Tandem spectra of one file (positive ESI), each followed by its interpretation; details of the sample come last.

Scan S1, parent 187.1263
71.0527	4
83.0858	30	C6H11+
88.0217	100	C3H6NS+ (C6H13N lost)
101.0987	5
122.9642	6
187.1261	35	C9H19N2S+ (precursor)
Which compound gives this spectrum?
[M+H]+ of C9H18N2S; best candidate, uncertain: 3-cyclohexyl-1,1-dimethylthiourea, CN(C)C(=S)NC1CCCCC1. RT 10.7 min.
Candidates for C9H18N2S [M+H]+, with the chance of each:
- 3-cyclohexyl-1,1-dimethylthiourea, CN(C)C(=S)NC1CCCCC1, p=0.53
- other, p=0.47

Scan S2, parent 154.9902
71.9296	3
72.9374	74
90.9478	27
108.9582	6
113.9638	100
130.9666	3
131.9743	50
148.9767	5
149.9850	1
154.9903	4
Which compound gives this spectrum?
Likely inorganic or metal-containing ion. RT 10.7 min.

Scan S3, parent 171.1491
55.0546	5	C4H7+
57.0702	2
72.0447	61	C3H6NO+ (C6H13N lost)
83.0857	20	C6H11+ (C3H8N2O lost)
89.0710	95	C3H9N2O+ (C6H10 lost)
90.0743	1
92.0495	8	C6H6N+ (C3H13NO lost)
93.0574	6
116.9722	2
171.1494	100	C9H19N2O+ (precursor)
Best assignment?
Ion C9H19N2O+, likely [M+H]+ of C9H18N2O; structure open. RT 10.8 min.
Candidates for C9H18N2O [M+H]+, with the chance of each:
- 3-Cyclohexyl-1,1-dimethylurea, CN(C)C(=O)NC1CCCCC1, p=0.14
- other, p=0.86

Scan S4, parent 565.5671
281.2962	21	C18H37N2+
282.2791	99	C18H36NO+
283.2833	5
299.3038	25
309.3248	22
310.3103	100	C20H40NO+
312.7769	4
327.3364	13	C20H43N2O+
449.3717	4
565.5659	6	C36H73N2O2+ (precursor)
What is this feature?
[M+H]+ of C36H72N2O2; a weak lead is N-[2-(hexadecanoylamino)ethyl]octadecanamide, CCCCCCCCCCCCCCCCCC(=O)NCCNC(=O)CCCCCCCCCCCCCCC or something close to it. Likely class: Fatty Acyls. RT 10.9 min.
Candidates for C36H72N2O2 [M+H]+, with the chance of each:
- N-[2-(hexadecanoylamino)ethyl]octadecanamide, CCCCCCCCCCCCCCCCCC(=O)NCCNC(=O)CCCCCCCCCCCCCCC, p=0.43
- other, p=0.57

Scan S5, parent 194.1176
51.0779	1
58.0657	21	C3H8N+
65.0011	1
107.0497	3	C7H7O+ (C4H9NO lost)
135.0442	73	C8H7O2+ (C3H9N lost)
135.1173	1
149.0602	1
194.1178	100	C11H16NO2+ (precursor)
Best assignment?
[M]+ of C11H16NO2; a weak lead is (4-carboxyphenyl)methyl-trimethylazanium, C[N+](C)(C)Cc1ccc(C(=O)O)cc1 or something close to it. RT 11.1 min.
Candidates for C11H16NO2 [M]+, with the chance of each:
- (4-carboxyphenyl)methyl-trimethylazanium, C[N+](C)(C)Cc1ccc(C(=O)O)cc1, p=0.47
- (3-carboxyphenyl)methyl-trimethylazanium, C[N+](C)(C)Cc1cccc(C(=O)O)c1, p=0.06
- other, p=0.47

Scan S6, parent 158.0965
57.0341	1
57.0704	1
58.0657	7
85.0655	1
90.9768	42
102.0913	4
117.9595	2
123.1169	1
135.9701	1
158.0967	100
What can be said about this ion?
Fragments with one fitting formula: 58.0657 C3H8N+. RT 11.1 min.

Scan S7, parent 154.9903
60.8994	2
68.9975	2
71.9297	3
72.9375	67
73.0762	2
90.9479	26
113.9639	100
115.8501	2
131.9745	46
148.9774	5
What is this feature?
Likely inorganic or metal-containing ion. RT 11.2 min.

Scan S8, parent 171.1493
55.0547	6	C4H7+
62.9821	1
72.0448	69	C3H6NO+ (C6H13N lost)
80.0827	1
83.0858	18	C6H11+ (C3H8N2O lost)
89.0711	93	C3H9N2O+ (C6H10 lost)
92.0495	3
93.0575	7
171.1495	100	C9H19N2O+ (precursor)
Identity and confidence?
Ion C9H19N2O+, likely [M+H]+ of C9H18N2O; structure open. RT 11.3 min.
Candidates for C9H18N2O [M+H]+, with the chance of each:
- 3-Cyclohexyl-1,1-dimethylurea, CN(C)C(=O)NC1CCCCC1, p=0.14
- other, p=0.86

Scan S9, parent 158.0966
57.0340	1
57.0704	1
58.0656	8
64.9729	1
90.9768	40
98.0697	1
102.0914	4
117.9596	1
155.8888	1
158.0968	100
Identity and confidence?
Unknown. RT 11.7 min.

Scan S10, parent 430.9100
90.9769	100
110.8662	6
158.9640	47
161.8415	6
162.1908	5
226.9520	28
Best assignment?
Likely inorganic or metal-containing ion. RT 12.1 min.

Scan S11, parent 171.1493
55.0547	5	C4H7+
68.9591	2
72.0447	70	C3H6NO+ (C6H13N lost)
75.0840	3
83.0857	18	C6H11+ (C3H8N2O lost)
89.0711	97	C3H9N2O+ (C6H10 lost)
93.0578	4
130.9947	3
143.8662	3
171.1496	100	C9H19N2O+ (precursor)
What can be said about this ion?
Ion C9H19N2O+, likely [M+H]+ of C9H18N2O; structure open. RT 12.3 min.
Candidates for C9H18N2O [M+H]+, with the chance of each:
- 3-Cyclohexyl-1,1-dimethylurea, CN(C)C(=O)NC1CCCCC1, p=0.14
- other, p=0.86

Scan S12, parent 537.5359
91.9268	8
165.9087	6
281.2952	24	C18H37N2+
282.2793	100	C18H36NO+
299.3070	19	C18H39N2O+
301.9521	5
526.1818	6
Identity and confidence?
[M+H]+ of C34H68N2O2; a weak lead is N-[2-(hexadecanoylamino)ethyl]hexadecanamide, CCCCCCCCCCCCCCCC(=O)NCCNC(=O)CCCCCCCCCCCCCCC or something close to it. RT 12.6 min.
Candidates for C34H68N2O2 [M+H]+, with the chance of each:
- N-[2-(hexadecanoylamino)ethyl]hexadecanamide, CCCCCCCCCCCCCCCC(=O)NCCNC(=O)CCCCCCCCCCCCCCC, p=0.42
- 2-hexyl-N-[2-(2-hexyldecanoylamino)ethyl]decanamide, CCCCCCCCC(CCCCCC)C(=O)NCCNC(=O)C(CCCCCC)CCCCCCCC, p=0.04
- other, p=0.54

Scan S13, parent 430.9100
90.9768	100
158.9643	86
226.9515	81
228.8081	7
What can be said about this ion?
Likely inorganic or metal-containing ion. RT 13.1 min.

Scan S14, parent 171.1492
55.0549	3	C4H7+
61.9282	3
72.0448	59	C3H6NO+ (C6H13N lost)
83.0857	8	C6H11+ (C3H8N2O lost)
85.9689	4
89.0711	76	C3H9N2O+ (C6H10 lost)
93.0577	5
96.9846	3
171.1494	100	C9H19N2O+ (precursor)
Which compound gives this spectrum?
Ion C9H19N2O+, likely [M+H]+ of C9H18N2O; structure open. RT 13.8 min.
Candidates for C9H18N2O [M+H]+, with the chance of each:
- 3-Cyclohexyl-1,1-dimethylurea, CN(C)C(=O)NC1CCCCC1, p=0.14
- other, p=0.86

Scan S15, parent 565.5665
221.9350	7
260.9620	6
281.2945	25	C18H37N2+
282.2784	89	C18H36NO+
299.3055	31	C18H39N2O+
309.3254	9	C20H41N2+
310.3101	100	C20H40NO+
327.3376	9	C20H43N2O+
329.0057	6
What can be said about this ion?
[M+H]+ of C36H72N2O2; a weak lead is N-[2-(hexadecanoylamino)ethyl]octadecanamide, CCCCCCCCCCCCCCCCCC(=O)NCCNC(=O)CCCCCCCCCCCCCCC or something close to it. Likely class: Fatty Acyls. RT 13.8 min.
Candidates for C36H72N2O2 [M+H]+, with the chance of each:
- N-[2-(hexadecanoylamino)ethyl]octadecanamide, CCCCCCCCCCCCCCCCCC(=O)NCCNC(=O)CCCCCCCCCCCCCCC, p=0.48
- other, p=0.52

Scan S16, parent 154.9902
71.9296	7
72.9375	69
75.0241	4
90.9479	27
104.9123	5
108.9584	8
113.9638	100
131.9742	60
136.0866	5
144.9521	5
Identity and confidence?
Likely inorganic or metal-containing ion. RT 13.9 min.

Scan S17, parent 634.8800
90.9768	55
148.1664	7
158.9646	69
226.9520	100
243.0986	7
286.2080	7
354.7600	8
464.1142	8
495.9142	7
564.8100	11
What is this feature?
Likely inorganic or metal-containing ion. RT 14.0 min.

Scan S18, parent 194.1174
58.0657	21	C3H8N+
93.0701	1
107.0491	5	C7H7O+ (C4H9NO lost)
135.0441	70	C8H7O2+ (C3H9N lost)
135.0923	1
135.1171	14	C10H15+ (CHNO2 lost)
152.1439	9
168.0681	1
180.1814	1
194.1175	100	C11H16NO2+ (precursor)
Identity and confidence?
[M]+ of C11H16NO2; a weak lead is (4-carboxyphenyl)methyl-trimethylazanium, C[N+](C)(C)Cc1ccc(C(=O)O)cc1 or something close to it. RT 14.0 min.
Candidates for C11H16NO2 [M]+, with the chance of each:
- (4-carboxyphenyl)methyl-trimethylazanium, C[N+](C)(C)Cc1ccc(C(=O)O)cc1, p=0.34
- (3-carboxyphenyl)methyl-trimethylazanium, C[N+](C)(C)Cc1cccc(C(=O)O)c1, p=0.06
- other, p=0.60

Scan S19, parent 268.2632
55.0547	9	C4H7+
57.0704	23	C4H9+
60.0450	33	C2H6NO+
69.0704	33	C5H9+
83.0859	35	C6H11+
90.9769	42
97.1016	11	C7H13+
111.1176	16	C8H15+
226.2538	60	C15H32N+ (C2H2O lost)
268.2635	100	C17H34NO+ (precursor)
Annotation?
Ion C17H34NO+, likely [M+H]+ of C17H33NO; structure open. RT 14.0 min.
Candidates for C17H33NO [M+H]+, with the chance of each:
- N-[(E)-pentadec-2-enyl]acetamide, CCCCCCCCCCCCC=CCNC(C)=O, p=0.26
- other, p=0.74

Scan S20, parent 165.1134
83.0606	75	C4H7N2+ (C4H6N2 lost)
107.0604	31	C6H7N2+ (C2H6N2 lost)
113.9638	26
115.9640	39
116.9718	19
124.0870	61	C6H10N3+ (C2H3N lost)
125.0821	31	C5H9N4+ (C3H4 lost)
142.9667	19
148.0871	75	C8H10N3+ (NH3 lost)
165.1136	100	C8H13N4+ (precursor)
What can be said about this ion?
Ion formula probably C8H13N4+. RT 14.0 min.

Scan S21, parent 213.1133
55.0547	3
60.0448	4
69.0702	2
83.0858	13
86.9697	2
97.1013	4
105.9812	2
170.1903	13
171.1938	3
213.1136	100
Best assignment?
Ion formula probably C12H13N4+. This ion alone may not settle the call. RT 14.0 min.

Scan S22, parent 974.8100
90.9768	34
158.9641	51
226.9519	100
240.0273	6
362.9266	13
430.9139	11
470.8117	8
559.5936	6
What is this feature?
Probably not a sample metabolite as such: salt cluster ion, C14H10O24F6Na13+. RT 14.0 min.

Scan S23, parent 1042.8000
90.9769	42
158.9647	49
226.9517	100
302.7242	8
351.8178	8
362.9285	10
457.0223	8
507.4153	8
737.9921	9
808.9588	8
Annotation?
Probably not a sample metabolite as such: salt cluster ion, C15H11O26F6Na14+. RT 14.0 min.

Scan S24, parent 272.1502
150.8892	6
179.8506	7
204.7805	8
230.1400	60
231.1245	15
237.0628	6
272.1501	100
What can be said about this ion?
Precursor loses C2H2O to 230.1400. RT 14.0 min.

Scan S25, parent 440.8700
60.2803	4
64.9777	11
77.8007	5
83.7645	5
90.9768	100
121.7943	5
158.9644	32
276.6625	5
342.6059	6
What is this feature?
Likely inorganic or metal-containing ion. This scan alone may not settle the call. RT 14.1 min.

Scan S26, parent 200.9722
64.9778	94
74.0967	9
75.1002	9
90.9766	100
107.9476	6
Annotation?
Likely inorganic or metal-containing ion. RT 14.1 min.

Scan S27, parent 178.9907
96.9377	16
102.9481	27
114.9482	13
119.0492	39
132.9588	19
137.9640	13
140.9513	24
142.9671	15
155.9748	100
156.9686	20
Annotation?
Likely inorganic or metal-containing ion. RT 14.2 min.

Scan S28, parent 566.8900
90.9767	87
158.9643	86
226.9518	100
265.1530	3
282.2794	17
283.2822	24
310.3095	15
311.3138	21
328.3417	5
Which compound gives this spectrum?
Probably not a sample metabolite as such: salt cluster ion, C8O8F12Na5+. RT 14.2 min.

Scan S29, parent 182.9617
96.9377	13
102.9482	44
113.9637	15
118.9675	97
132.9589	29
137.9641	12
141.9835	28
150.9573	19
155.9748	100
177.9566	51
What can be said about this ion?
Likely inorganic or metal-containing ion. RT 14.2 min.

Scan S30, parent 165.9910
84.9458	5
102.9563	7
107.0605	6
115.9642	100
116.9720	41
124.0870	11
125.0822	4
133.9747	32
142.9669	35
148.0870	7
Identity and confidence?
Likely inorganic or metal-containing ion. RT 14.2 min.

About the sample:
Acquired on: Q Exactive
Study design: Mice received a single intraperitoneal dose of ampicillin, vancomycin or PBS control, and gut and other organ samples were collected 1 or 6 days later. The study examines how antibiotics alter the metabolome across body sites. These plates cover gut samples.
Run type: blank
Method: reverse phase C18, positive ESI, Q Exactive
Study: ABX 3D Mouse Plates 1-16
MassIVE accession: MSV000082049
